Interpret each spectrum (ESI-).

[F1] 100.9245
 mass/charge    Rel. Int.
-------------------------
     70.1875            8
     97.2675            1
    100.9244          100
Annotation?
Reads as inorganic or metal-containing ion. A better scan would help confirm this. The spectrum may be mixed. It comes off at 0.6 min. Collision energy 21.5.

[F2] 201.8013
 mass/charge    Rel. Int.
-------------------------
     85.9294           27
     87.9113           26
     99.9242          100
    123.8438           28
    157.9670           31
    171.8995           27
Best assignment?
Reads as inorganic or metal-containing ion. The spectrum may be mixed. It comes off at 0.7 min. Collision energy 21.5.

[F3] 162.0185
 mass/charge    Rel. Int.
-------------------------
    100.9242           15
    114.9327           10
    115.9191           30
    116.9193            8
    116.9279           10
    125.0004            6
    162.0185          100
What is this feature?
Reads as inorganic or metal-containing ion. It comes off at 0.7 min. Collision energy 21.5.

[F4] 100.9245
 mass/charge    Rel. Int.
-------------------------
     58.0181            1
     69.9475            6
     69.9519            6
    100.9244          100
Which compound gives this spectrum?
Reads as inorganic or metal-containing ion. A better scan would help confirm this. The spectrum may be mixed. It comes off at 0.8 min. Collision energy 21.5.

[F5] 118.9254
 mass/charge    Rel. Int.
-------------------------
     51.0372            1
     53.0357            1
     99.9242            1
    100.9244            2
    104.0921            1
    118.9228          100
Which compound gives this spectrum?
Reads as inorganic or metal-containing ion. A better scan would help confirm this. It comes off at 0.8 min. Collision energy 21.5.

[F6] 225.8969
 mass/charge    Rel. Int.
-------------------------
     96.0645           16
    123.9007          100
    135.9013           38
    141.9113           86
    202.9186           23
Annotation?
Reads as inorganic or metal-containing ion. It comes off at 0.8 min. Collision energy 21.5.

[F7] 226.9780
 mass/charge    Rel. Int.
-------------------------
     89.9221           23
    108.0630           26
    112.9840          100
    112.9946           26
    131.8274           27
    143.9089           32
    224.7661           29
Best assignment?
Reads as inorganic or metal-containing ion. It comes off at 0.8 min. Collision energy 21.5.

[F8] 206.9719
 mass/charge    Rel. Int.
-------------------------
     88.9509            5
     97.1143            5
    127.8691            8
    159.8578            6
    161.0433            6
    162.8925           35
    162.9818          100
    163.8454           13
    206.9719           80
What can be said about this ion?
Reads as inorganic or metal-containing ion. It comes off at 0.8 min. Collision energy 21.5.

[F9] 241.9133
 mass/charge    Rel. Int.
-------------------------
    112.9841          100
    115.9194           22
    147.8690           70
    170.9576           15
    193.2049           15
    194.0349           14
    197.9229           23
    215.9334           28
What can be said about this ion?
Reads as inorganic or metal-containing ion. It comes off at 0.8 min. Collision energy 21.5.

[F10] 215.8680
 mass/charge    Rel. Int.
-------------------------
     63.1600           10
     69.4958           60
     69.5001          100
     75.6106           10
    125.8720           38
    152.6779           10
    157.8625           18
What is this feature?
Reads as inorganic or metal-containing ion. It comes off at 0.8 min. Collision energy 21.5.

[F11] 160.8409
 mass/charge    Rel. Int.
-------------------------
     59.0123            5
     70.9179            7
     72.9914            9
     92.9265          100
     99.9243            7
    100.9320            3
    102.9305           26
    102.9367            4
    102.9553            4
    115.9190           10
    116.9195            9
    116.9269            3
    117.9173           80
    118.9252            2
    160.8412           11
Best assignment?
Reads as inorganic or metal-containing ion. It comes off at 0.9 min. Collision energy 21.5.

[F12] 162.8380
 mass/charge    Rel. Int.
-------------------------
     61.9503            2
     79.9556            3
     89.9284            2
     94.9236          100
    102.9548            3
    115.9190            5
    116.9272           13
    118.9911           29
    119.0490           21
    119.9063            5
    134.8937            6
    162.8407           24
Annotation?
Reads as inorganic or metal-containing ion. It comes off at 0.9 min. Collision energy 21.5.

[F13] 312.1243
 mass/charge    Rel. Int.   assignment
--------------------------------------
     92.9264            3
    102.9553            2
    134.0459            7   C4H8NO4-
    178.0499            2   C9H8NO3-
    297.1007            9 C17H15NO4-•
    312.1240          100 C18H18NO4- (precursor)
Annotation?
Likely feruloyltyramine, COc1cc(C=CC(=O)NCCc2ccc(O)cc2)ccc1O or a close isomer (C18H19NO4, [M-H]-). It comes off at 0.9 min. Collision energy 21.5.
Chance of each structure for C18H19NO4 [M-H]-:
feruloyltyramine, COc1cc(C=CC(=O)NCCc2ccc(O)cc2)ccc1O: 49%
COc1ccc(C=CC(=O)NCCc2ccc(O)cc2)cc1O: 5%
N-Caffeoyl O-methyltyramine, COc1ccc(CCNC(=O)C=Cc2ccc(O)c(O)c2)cc1: 4%
other: 42%

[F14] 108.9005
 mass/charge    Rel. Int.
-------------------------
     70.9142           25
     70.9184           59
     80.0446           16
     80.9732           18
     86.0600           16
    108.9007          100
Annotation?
Reads as inorganic or metal-containing ion. It comes off at 0.9 min. Collision energy 21.5.

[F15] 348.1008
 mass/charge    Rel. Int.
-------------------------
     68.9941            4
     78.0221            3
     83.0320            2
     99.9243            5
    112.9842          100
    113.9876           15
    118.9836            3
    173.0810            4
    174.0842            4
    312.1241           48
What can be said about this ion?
Tentative composition C18H19ClNO4-. Some main peaks are unassigned, so the spectrum may be mixed. It comes off at 1.0 min. Collision energy 21.5.

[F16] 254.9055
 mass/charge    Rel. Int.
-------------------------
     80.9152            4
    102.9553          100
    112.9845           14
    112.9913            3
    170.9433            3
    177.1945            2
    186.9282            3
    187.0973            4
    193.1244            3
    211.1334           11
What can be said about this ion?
Reads as inorganic or metal-containing ion. It comes off at 1.0 min. Collision energy 21.5.

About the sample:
Organism or sample type: Solanum lycopersicum
Acquired on: Thermo Q Exactive Plus Orbitrap
Study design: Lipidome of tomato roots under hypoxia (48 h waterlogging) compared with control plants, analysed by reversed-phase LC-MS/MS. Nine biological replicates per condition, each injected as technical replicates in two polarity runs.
Sample: material: roots; method: C30 reversed phase, negative mode; treatment: hypoxia (48 h waterlogging); strain: Moneymaker; extract: isopropanol/chloroform/methanol lipid extraction
Study: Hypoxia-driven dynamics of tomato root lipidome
